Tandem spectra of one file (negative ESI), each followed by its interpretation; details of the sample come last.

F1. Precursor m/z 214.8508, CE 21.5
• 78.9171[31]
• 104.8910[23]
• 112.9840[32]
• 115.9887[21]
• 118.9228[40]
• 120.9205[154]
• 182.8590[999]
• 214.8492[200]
Reads as inorganic or metal-containing ion. This scan alone may not settle the call. (p = 0.78) The spectrum may be mixed. Retention 1724 s.

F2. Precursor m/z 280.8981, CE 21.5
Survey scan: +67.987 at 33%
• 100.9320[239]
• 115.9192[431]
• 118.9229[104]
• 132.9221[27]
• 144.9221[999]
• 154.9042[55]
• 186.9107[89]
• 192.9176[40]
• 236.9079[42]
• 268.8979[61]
Reads as inorganic or metal-containing ion. (p = 0.80). Retention 1724 s.

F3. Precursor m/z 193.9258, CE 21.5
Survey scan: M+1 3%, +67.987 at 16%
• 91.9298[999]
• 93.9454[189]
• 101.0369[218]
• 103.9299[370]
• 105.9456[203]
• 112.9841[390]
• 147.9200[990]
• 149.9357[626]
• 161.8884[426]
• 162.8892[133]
Reads as inorganic or metal-containing ion. (p = 0.80). Retention 1724 s.

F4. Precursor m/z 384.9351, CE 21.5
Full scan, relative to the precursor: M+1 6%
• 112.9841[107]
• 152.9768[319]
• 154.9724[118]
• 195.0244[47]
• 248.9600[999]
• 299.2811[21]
Reads as inorganic or metal-containing ion. (p = 0.80). Retention 1724 s.

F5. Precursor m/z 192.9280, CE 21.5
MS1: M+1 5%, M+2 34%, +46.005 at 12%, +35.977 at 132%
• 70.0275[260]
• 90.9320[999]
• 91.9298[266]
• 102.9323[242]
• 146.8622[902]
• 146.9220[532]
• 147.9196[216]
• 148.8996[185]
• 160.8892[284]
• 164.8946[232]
Reads as inorganic or metal-containing ion. (p = 0.80). Retention 1725 s.

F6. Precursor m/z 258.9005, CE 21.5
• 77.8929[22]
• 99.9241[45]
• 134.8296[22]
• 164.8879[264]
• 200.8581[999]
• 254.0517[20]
Reads as inorganic or metal-containing ion. This scan alone may not settle the call. (p = 0.78). Retention 1725 s.

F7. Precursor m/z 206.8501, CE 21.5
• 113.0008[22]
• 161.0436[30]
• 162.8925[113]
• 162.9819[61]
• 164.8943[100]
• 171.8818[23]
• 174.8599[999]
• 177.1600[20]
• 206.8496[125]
Reads as inorganic or metal-containing ion. (p = 0.80). Retention 1725 s.

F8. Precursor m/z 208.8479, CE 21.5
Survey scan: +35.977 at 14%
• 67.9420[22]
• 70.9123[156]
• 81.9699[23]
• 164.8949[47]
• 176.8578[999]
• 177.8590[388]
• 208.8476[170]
Reads as inorganic or metal-containing ion. (p = 0.80). Retention 1725 s.

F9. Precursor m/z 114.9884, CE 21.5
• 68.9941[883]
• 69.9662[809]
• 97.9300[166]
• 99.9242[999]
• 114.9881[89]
Reads as inorganic or metal-containing ion. (p = 0.80) The spectrum may be mixed. Retention 1725 s.

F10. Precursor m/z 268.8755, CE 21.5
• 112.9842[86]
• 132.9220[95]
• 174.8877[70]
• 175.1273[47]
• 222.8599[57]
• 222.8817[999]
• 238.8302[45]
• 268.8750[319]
Reads as inorganic or metal-containing ion. (p = 0.80). Retention 1725 s.

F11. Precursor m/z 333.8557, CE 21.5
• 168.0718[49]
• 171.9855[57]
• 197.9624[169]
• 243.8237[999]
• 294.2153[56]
Reads as inorganic or metal-containing ion. (p = 0.65). Retention 1725 s.

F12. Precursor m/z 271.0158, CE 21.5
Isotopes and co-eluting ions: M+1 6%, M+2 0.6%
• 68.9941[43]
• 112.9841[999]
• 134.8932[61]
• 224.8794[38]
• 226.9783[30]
Reads as inorganic or metal-containing ion. (p = 0.80). Retention 1726 s.

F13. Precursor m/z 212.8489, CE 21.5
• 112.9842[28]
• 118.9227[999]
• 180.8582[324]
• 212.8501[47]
Reads as inorganic or metal-containing ion. (p = 0.80) The spectrum may be mixed. Retention 1726 s.

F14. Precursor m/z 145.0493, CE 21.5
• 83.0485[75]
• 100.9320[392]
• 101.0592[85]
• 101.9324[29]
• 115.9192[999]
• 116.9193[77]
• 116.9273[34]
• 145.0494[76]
Reads as inorganic or metal-containing ion. (p = 0.80) The spectrum may be mixed. Retention 1726 s.

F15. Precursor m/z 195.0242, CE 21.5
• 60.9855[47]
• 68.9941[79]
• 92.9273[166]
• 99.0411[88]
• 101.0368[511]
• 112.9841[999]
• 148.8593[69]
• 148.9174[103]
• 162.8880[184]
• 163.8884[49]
Reads as inorganic or metal-containing ion. (p = 0.80) The spectrum may be mixed. Retention 1726 s.

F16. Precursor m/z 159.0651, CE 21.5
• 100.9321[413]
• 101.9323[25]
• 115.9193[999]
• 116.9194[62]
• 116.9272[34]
Reads as inorganic or metal-containing ion. (p = 0.80) The spectrum may be mixed. Retention 1727 s.

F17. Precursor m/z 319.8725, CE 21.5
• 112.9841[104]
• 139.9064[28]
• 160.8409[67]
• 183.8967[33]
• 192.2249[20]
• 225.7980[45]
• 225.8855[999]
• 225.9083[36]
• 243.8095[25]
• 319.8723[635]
Reads as inorganic or metal-containing ion. (p = 0.80). Retention 1727 s.

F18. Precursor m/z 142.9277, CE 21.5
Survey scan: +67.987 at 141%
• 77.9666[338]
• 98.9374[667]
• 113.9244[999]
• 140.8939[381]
Reads as inorganic or metal-containing ion. (p = 0.65). Retention 1728 s.

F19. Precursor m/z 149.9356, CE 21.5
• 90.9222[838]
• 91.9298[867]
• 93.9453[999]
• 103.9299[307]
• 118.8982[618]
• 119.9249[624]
Reads as inorganic or metal-containing ion. (p = 0.80). Retention 1728 s.

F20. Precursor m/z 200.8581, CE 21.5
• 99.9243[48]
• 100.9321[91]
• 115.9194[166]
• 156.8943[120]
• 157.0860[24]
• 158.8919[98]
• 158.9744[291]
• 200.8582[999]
Reads as inorganic or metal-containing ion. (p = 0.80) The spectrum may be mixed. Retention 1728 s.

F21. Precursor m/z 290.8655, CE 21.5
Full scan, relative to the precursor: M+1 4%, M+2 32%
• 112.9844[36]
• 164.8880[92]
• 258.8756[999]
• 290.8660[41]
Reads as inorganic or metal-containing ion. This scan alone may not settle the call. (p = 0.78). Retention 1729 s.

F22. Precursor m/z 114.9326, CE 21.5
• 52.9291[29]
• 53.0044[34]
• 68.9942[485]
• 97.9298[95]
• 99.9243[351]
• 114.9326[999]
Reads as inorganic or metal-containing ion. This scan alone may not settle the call. (p = 0.78). Retention 1729 s.

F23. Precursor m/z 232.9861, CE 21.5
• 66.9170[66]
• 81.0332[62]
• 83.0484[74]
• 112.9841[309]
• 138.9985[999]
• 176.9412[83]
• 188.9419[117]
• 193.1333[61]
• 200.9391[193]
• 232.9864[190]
Reads as inorganic or metal-containing ion. This scan alone may not settle the call. (p = 0.78) The spectrum may be mixed. Retention 1730 s.

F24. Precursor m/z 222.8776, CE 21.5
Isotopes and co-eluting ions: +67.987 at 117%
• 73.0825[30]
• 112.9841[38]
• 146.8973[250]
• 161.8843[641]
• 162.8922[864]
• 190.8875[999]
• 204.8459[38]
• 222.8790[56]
Reads as inorganic or metal-containing ion. (p = 0.80). Retention 1730 s.

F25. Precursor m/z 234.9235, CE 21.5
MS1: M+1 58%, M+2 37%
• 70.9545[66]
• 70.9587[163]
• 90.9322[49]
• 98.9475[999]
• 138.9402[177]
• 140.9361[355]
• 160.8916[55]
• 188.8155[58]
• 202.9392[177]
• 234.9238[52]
Reads as inorganic or metal-containing ion. (p = 0.80). Retention 1731 s.

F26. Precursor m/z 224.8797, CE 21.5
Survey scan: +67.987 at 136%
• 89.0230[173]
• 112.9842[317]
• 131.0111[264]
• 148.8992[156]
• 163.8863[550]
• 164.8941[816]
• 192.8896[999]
Reads as inorganic or metal-containing ion. (p = 0.80). Retention 1731 s.

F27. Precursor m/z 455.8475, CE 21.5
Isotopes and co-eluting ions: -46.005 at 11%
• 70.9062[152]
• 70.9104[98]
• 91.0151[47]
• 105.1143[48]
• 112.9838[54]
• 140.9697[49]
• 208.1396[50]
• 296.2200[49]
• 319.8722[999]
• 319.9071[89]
Reads as inorganic or metal-containing ion. (p = 0.65). Retention 1731 s.

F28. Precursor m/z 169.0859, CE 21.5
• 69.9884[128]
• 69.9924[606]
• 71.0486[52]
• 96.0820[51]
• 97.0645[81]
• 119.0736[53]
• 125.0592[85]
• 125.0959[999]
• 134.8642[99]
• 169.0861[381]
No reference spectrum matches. Formula: undetermined. Precursor loses CO2 to 125.0959. The spectrum may be mixed. Retention 1731 s.

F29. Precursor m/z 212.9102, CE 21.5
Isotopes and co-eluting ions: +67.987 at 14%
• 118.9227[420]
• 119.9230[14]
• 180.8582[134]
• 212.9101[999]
Reads as inorganic or metal-containing ion. (p = 0.80). Retention 1732 s.

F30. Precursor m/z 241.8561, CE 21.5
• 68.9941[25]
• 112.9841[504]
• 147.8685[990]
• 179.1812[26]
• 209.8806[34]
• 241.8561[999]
Reads as inorganic or metal-containing ion. This scan alone may not settle the call. (p = 0.78). Retention 1732 s.

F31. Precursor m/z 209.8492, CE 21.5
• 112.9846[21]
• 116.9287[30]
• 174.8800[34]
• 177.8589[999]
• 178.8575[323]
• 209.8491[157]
Reads as inorganic or metal-containing ion. (p = 0.80). Retention 1732 s.

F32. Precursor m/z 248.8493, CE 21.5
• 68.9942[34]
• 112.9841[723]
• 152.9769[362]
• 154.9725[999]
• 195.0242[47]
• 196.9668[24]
Reads as inorganic or metal-containing ion. (p = 0.80) The spectrum may be mixed. Retention 1733 s.

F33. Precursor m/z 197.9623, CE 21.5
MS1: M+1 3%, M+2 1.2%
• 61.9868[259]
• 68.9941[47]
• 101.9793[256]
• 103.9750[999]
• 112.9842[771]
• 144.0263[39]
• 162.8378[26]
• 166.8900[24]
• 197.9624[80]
Reads as inorganic or metal-containing ion. (p = 0.80). Retention 1734 s.

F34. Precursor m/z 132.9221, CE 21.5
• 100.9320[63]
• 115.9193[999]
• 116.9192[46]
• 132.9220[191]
Reads as inorganic or metal-containing ion. This scan alone may not settle the call. (p = 0.78). Retention 1734 s.

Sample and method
Organism: Solanum lycopersicum
Acquired on: Thermo Q Exactive Plus Orbitrap
Preparation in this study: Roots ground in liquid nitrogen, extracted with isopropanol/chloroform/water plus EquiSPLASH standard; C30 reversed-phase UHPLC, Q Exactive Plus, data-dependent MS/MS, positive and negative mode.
Material: roots
Method: C30 reversed phase, negative mode
Strain: Moneymaker
Extract: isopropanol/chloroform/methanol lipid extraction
Treatment: control (no waterlogging)
Project: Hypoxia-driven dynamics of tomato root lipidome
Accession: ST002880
